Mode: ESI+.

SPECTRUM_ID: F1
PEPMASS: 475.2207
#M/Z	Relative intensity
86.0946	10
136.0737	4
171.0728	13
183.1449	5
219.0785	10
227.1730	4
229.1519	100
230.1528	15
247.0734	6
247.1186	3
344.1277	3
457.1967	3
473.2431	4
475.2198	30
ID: Fragment formulas: 229.1519 C11H21N2O3+, 227.1730 C12H23N2O2+, 86.0946 C5H12N+. C20H35N4O7S+; most likely C20H34N4O7S as [M+H]+. No structure assigned. Elutes at 2.8 min.
Chance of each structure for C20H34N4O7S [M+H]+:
CCC(C)C(NC(=O)C1CCCN1C(=O)C(CCSC)NC(=O)C(N)CC(=O)O)C(=O)O (in silico) (9%)
CSCCC(NC(=O)C(N)CC(=O)O)C(=O)N1CCCC1C(=O)NC(CC(C)C)C(=O)O (in silico) (4%)
none of these (87%)

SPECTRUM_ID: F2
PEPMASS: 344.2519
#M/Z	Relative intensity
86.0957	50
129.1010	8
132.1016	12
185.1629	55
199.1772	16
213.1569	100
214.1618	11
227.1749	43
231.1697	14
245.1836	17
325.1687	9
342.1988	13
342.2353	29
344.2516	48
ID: Peaks explained: 213.1569 C11H21N2O2+, 185.1629 C10H21N2O+, 86.0957 C5H12N+. [M+H]+ of C17H33N3O4; a weak lead is Ile-Val-Leu, CCC(C)C(N)C(=O)NC(C(=O)NC(CC(C)C)C(=O)O)C(C)C or something close to it. Class: Polypeptides. Elutes at 2.8 min.

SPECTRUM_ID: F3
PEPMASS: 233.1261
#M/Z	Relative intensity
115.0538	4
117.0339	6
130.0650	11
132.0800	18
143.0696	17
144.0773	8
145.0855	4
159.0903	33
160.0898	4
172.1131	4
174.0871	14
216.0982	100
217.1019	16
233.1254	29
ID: [M+H]+ of C13H16N2O2; best candidate, uncertain: Tryptophan ethyl ester, CCOC(=O)C(N)Cc1c[nH]c2ccccc12. Class: Carboxylic acids and derivatives. This scan alone may not settle the call. Elutes at 2.8 min.
Chance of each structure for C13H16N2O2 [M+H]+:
Tryptophan ethyl ester, CCOC(=O)C(N)Cc1c[nH]c2ccccc12 (60%)
none of these (40%)

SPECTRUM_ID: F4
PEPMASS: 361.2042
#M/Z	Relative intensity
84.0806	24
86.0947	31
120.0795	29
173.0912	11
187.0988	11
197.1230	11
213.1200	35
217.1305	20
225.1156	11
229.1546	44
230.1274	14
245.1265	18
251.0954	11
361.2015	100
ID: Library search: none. No formula scored well. Fragments with one fitting formula: 120.0795 C8H10N+, 86.0947 C5H12N+, 84.0806 C5H10N+. Often a marker: 120.0795 (phenylalanine immonium), 86.0947 (leucine or isoleucine immonium), 84.0806 (lysine or pipecolate immonium); isomers are possible. Elutes at 2.8 min.

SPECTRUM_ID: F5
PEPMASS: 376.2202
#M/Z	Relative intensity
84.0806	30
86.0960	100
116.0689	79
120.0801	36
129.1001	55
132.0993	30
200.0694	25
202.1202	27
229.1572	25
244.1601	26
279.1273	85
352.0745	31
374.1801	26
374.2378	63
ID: C20H30N3O4+; most likely C20H29N3O4 as [M+H]+. No structure assigned. This scan alone may not settle the call. Elutes at 2.8 min.
Chance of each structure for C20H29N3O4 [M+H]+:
Leu-Phe-Pro, CC(C)CC(N)C(=O)NC(Cc1ccccc1)C(=O)N1CCCC1C(=O)O (15%)
Ile-Phe-Pro, CCC(C)C(N)C(=O)NC(Cc1ccccc1)C(=O)N1CCCC1C(=O)O (9%)
Phe-Ile-Pro, CCC(C)C(NC(=O)C(N)Cc1ccccc1)C(=O)N1CCCC1C(=O)O (7%)
Phe-Leu-Pro, CC(C)CC(NC(=O)C(N)Cc1ccccc1)C(=O)N1CCCC1C(=O)O (5%)
none of these (64%)

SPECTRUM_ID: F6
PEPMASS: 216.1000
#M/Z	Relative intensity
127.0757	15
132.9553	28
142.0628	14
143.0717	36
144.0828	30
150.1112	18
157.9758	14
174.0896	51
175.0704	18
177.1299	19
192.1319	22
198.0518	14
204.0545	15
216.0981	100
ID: Ion formula C13H14NO2+; adduct and structure open. This scan alone may not settle the call. Some main peaks are unassigned, so the spectrum may be mixed. Elutes at 2.8 min.

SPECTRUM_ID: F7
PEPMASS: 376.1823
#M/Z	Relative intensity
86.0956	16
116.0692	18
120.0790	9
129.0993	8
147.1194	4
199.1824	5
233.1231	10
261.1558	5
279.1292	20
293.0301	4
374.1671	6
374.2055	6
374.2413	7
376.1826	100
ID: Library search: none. No formula scored well. Fragments with one fitting formula: 116.0692 C5H10NO2+, 86.0956 C5H12N+. Often a marker: 86.0956 (leucine or isoleucine immonium); isomers are possible. Elutes at 2.9 min.

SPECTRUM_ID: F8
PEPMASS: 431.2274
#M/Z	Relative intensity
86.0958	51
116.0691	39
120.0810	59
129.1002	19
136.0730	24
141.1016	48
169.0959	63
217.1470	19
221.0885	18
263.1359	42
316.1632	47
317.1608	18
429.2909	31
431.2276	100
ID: C22H31N4O5+; most likely C22H30N4O5 as [M+H]+. No structure assigned. Class: Polypeptides. This scan alone may not settle the call. Elutes at 2.9 min.
Chance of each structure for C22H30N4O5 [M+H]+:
CC(N)C(=O)N1CCCC1C(=O)NC(Cc1ccccc1)C(=O)N1CCCC1C(=O)O (in silico) (19%)
none of these (81%)

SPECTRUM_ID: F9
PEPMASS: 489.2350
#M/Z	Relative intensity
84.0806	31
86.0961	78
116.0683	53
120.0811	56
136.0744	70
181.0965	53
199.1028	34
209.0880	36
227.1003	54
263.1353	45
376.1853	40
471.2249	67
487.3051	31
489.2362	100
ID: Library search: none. No formula scored well. Fragments with one fitting formula: 116.0683 C5H10NO2+, 86.0961 C5H12N+, 84.0806 C5H10N+. Often a marker: 86.0961 (leucine or isoleucine immonium), 84.0806 (lysine or pipecolate immonium); isomers are possible. Elutes at 2.9 min.

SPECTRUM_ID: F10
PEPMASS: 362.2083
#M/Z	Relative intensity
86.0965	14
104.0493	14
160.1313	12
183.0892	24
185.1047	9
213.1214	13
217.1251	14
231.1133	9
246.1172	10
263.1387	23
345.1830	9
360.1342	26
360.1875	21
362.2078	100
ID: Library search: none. No formula scored well. Fragments with one fitting formula: 104.0493 C7H6N+, 86.0965 C5H12N+. Often a marker: 86.0965 (leucine or isoleucine immonium); isomers are possible. Elutes at 2.9 min.

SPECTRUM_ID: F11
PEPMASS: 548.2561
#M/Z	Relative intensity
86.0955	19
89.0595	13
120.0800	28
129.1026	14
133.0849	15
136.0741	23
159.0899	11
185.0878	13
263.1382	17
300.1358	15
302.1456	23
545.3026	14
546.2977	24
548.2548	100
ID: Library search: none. No formula scored well. Fragments with one fitting formula: 120.0800 C8H10N+, 89.0595 C4H9O2+, 86.0955 C5H12N+. Often a marker: 120.0800 (phenylalanine immonium), 89.0595 (polyethylene glycol unit), 86.0955 (leucine or isoleucine immonium); isomers are possible. Elutes at 2.9 min.

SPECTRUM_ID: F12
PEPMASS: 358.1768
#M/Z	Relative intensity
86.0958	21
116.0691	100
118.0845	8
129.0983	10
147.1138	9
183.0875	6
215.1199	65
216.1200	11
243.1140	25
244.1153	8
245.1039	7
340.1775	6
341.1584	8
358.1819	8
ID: C16H28N3O4S+; most likely C16H27N3O4S as [M+H]+. No structure assigned. This scan alone may not settle the call. Elutes at 2.9 min.

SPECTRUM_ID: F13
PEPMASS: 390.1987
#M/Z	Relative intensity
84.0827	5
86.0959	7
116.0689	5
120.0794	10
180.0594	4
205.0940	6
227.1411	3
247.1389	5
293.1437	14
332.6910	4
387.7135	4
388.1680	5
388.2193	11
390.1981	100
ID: C18H29N3NaO5+; most likely C18H29N3O5 as [M+Na]+. No structure assigned. This ion alone may not settle the call. Elutes at 2.9 min.

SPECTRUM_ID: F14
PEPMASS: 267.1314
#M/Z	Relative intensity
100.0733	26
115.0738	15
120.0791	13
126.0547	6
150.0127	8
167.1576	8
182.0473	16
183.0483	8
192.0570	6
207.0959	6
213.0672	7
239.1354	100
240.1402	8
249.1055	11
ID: Ion formula probably C13H19N2O4+. This spectrum alone may not be enough to confirm it. Elutes at 2.9 min.
Chance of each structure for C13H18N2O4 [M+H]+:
H-Thr-Phe-OH, CC(O)C(N)C(=O)NC(Cc1ccccc1)C(=O)O (12%)
none of these (88%)

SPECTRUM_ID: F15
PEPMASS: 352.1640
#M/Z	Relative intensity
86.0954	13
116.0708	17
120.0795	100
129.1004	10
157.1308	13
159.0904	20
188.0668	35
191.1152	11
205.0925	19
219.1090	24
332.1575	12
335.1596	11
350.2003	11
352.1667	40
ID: Peaks explained: 219.1090 C12H15N2O2+, 159.0904 C10H11N2+, 120.0795 C8H10N+, 116.0708 C5H10NO2+. [M+H]+ of C20H21N3O3; probably H-phe-trp-oh, NC(Cc1ccccc1)C(=O)NC(Cc1c[nH]c2ccccc12)C(=O)O or a near isomer. Class: Carboxylic acids and derivatives. Elutes at 3.0 min.
Chance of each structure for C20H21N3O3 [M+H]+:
H-phe-trp-oh, NC(Cc1ccccc1)C(=O)NC(Cc1c[nH]c2ccccc12)C(=O)O (45%)
none of these (55%)

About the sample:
Species: Mus musculus
Instrument: maXis
Study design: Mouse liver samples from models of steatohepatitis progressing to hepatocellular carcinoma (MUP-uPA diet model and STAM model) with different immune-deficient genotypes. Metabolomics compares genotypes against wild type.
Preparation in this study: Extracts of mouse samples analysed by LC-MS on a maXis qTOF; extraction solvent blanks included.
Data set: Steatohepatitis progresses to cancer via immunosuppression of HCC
Keywords: HCC, NAFLD, NASH
Accession: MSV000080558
